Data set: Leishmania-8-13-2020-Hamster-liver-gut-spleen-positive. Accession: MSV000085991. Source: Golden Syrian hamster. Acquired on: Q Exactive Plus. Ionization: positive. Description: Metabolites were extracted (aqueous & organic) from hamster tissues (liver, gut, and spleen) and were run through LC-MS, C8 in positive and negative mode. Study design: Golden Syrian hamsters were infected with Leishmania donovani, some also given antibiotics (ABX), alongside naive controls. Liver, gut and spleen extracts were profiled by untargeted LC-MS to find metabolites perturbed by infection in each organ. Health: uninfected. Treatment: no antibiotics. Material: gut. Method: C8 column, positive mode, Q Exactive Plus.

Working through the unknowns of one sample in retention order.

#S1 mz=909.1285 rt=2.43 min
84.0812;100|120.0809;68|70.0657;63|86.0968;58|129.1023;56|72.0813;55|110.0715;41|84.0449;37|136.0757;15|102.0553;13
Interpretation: By mass alone: 120.0809 C8H10N+, 84.0812 C5H10N+, 70.0657 C4H8N+.

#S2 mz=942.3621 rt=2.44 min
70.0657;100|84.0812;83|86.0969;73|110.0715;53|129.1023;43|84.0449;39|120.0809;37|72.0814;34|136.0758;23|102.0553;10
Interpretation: By mass alone: 86.0969 C5H12N+, 84.0812 C5H10N+, 70.0657 C4H8N+.

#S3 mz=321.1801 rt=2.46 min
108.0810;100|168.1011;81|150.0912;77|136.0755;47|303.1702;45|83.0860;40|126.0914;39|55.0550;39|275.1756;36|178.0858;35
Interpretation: Peaks explained: 150.0912 C9H12NO+, 136.0755 C8H10NO+, 108.0810 C7H10N+. Ion C17H25N2O4+, likely [M+H]+ of C17H24N2O4; structure open. (p = 0.87)

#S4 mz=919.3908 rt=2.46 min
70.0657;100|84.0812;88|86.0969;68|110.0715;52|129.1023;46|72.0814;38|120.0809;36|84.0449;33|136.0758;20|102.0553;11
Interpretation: By mass alone: 86.0969 C5H12N+, 84.0812 C5H10N+, 70.0657 C4H8N+.

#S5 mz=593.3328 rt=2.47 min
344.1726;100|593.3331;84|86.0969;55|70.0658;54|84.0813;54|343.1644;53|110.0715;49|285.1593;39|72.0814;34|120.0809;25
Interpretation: Main product ions: 110.0715 C5H8N3+, 86.0969 C5H12N+, 84.0813 C5H10N+, 70.0658 C4H8N+. Ion C33H45N4O6+, likely [M+H]+ of C33H44N4O6; structure open. (p = 0.74).
Chance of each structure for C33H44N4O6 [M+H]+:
  0.19 CCC1=C(C)C(Cc2[nH]c(C=C3N=C(CC4NC(=O)C(C)C4CC)C(C)=C3CCC(=O)O)c(CCC(=O)O)c2C)NC1=O (in silico)
  0.81 none of these

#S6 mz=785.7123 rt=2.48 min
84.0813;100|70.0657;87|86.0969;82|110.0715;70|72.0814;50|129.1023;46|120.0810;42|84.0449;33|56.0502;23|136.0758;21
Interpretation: By mass alone: 86.0969 C5H12N+, 84.0813 C5H10N+, 70.0657 C4H8N+.

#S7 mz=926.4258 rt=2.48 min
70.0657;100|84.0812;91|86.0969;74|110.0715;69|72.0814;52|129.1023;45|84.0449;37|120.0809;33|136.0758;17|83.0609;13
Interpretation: By mass alone: 86.0969 C5H12N+, 84.0812 C5H10N+, 70.0657 C4H8N+.

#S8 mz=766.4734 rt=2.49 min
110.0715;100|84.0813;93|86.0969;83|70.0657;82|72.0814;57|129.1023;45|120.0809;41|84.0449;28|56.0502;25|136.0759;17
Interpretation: By mass alone: 110.0715 C5H8N3+, 86.0969 C5H12N+, 84.0813 C5H10N+.

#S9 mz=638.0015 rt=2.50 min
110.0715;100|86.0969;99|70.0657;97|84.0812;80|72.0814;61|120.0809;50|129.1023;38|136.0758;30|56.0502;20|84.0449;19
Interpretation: By mass alone: 110.0715 C5H8N3+, 86.0969 C5H12N+, 70.0657 C4H8N+.

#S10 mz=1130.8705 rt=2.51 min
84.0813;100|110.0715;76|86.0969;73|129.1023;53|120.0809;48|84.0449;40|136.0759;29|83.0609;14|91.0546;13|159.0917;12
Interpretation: By mass alone: 110.0715 C5H8N3+, 86.0969 C5H12N+, 84.0813 C5H10N+.

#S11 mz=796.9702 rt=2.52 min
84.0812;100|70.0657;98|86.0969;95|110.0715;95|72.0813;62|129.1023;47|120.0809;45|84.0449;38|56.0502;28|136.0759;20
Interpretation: By mass alone: 86.0969 C5H12N+, 84.0812 C5H10N+, 70.0657 C4H8N+.

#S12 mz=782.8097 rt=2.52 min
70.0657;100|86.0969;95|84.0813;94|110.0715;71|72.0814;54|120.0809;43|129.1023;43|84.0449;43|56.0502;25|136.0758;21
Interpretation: By mass alone: 86.0969 C5H12N+, 84.0813 C5H10N+, 70.0657 C4H8N+.

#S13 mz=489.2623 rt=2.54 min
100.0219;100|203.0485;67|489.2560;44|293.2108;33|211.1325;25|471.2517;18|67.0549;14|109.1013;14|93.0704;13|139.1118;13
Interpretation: Ranked ion formulas (unconfirmed): C23H41N2O7S+ (100% of fragment height). If right, neutral C23H40N2O7S, [M+H]+. Under C23H41N2O7S+: main product ions: 293.2108 C18H29O3+, 203.0485 C7H11N2O3S+, 100.0219 C4H6NS+.

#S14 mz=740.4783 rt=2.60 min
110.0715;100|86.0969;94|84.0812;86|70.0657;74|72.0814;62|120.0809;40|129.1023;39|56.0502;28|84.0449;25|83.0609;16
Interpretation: By mass alone: 110.0715 C5H8N3+, 86.0969 C5H12N+, 84.0812 C5H10N+.

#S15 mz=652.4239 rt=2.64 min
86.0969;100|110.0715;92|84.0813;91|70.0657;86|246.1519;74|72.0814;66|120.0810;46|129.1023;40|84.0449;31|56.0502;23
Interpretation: By mass alone: 110.0715 C5H8N3+, 86.0969 C5H12N+, 84.0813 C5H10N+.

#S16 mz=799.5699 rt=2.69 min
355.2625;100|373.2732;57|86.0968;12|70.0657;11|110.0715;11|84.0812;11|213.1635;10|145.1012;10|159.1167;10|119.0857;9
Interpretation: By mass alone: 110.0715 C5H8N3+, 86.0968 C5H12N+, 70.0657 C4H8N+.

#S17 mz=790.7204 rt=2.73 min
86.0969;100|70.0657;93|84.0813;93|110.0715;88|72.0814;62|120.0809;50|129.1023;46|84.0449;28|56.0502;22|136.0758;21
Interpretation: By mass alone: 86.0969 C5H12N+, 84.0813 C5H10N+, 70.0657 C4H8N+.

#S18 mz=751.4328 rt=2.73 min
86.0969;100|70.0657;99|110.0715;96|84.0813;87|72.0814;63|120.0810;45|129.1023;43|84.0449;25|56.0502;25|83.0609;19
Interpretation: By mass alone: 110.0715 C5H8N3+, 86.0969 C5H12N+, 70.0657 C4H8N+.

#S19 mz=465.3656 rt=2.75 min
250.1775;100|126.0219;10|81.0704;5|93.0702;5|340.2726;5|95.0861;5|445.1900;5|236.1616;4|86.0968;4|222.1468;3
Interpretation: By mass alone: 93.0702 C7H9+, 81.0704 C6H9+.

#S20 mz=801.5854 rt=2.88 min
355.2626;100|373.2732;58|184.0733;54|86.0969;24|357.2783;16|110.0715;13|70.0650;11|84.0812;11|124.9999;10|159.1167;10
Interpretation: By mass alone: 110.0715 C5H8N3+, 86.0969 C5H12N+, 70.0650 C4H8N+.

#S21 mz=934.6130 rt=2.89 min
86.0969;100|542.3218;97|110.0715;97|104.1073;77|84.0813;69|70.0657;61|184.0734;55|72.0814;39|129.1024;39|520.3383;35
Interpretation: By mass alone: 110.0715 C5H8N3+, 104.1073 C5H14NO+, 86.0969 C5H12N+.

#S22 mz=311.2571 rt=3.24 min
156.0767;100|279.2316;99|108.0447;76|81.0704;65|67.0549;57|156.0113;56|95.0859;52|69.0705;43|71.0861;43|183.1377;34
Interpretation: Assigned ions: 279.2316 C18H31O2+, 95.0859 C7H11+, 81.0704 C6H9+, 71.0861 C5H11+, 69.0705 C5H9+, 67.0549 C5H7+. Ion formula C19H35O3+; adduct and structure open. (p = 0.98)

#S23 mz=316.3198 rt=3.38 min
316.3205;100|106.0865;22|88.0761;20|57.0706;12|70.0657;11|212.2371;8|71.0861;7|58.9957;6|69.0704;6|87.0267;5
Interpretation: Ion formula C19H42NO2+; adduct and structure open. A better scan would help confirm this. (p = 0.97)

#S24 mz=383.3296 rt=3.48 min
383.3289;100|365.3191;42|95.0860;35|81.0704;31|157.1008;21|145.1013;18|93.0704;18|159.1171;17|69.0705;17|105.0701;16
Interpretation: By mass alone: 157.1008 C12H13+, 95.0860 C7H11+, 81.0704 C6H9+.

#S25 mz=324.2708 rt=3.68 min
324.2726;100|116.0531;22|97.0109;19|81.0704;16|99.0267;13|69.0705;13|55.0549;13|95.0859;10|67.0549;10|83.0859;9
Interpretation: Ranked ion formulas (unconfirmed): C20H38NS+ (93% of fragment height). Under C20H38NS+: peaks explained: 116.0531 C5H10NS+, 99.0267 C5H7S+, 97.0109 C5H5S+, 81.0704 C6H9+, 69.0705 C5H9+, 55.0549 C4H7+.

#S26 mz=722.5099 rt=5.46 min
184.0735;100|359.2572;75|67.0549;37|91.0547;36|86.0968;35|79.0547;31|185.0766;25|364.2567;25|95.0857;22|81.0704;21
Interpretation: Main product ions: 184.0735 C5H15NO4P+, 67.0549 C5H7+. Ion formula probably C41H73NO7P+. Likely class: Glycerophospholipids. (p = 0.87)

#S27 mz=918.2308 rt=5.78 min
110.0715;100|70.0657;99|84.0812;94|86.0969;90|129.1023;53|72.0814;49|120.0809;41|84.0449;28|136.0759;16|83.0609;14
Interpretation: By mass alone: 110.0715 C5H8N3+, 84.0812 C5H10N+, 70.0657 C4H8N+.

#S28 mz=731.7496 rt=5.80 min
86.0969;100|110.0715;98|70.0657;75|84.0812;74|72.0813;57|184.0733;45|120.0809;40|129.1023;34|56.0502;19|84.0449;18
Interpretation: By mass alone: 110.0715 C5H8N3+, 86.0969 C5H12N+, 70.0657 C4H8N+.

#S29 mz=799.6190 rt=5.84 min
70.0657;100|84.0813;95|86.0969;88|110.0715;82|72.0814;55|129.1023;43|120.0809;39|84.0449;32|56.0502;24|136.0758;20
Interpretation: By mass alone: 86.0969 C5H12N+, 84.0813 C5H10N+, 70.0657 C4H8N+.

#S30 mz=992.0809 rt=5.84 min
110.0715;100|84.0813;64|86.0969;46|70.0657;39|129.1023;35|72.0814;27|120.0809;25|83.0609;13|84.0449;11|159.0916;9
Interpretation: By mass alone: 110.0715 C5H8N3+, 86.0969 C5H12N+, 84.0813 C5H10N+.

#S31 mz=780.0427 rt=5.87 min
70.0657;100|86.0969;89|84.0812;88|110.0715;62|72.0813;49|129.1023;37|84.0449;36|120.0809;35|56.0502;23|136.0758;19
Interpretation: By mass alone: 86.0969 C5H12N+, 84.0812 C5H10N+, 70.0657 C4H8N+.

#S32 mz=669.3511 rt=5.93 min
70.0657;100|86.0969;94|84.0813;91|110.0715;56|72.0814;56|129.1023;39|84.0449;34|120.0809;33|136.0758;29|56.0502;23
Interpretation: By mass alone: 86.0969 C5H12N+, 84.0813 C5H10N+, 70.0657 C4H8N+.

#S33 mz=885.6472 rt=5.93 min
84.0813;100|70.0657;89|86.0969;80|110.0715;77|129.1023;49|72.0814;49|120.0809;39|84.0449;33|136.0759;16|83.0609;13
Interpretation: By mass alone: 86.0969 C5H12N+, 84.0813 C5H10N+, 70.0657 C4H8N+.

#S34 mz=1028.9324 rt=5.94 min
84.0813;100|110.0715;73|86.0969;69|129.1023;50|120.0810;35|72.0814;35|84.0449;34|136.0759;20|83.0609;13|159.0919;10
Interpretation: By mass alone: 110.0715 C5H8N3+, 86.0969 C5H12N+, 84.0813 C5H10N+.
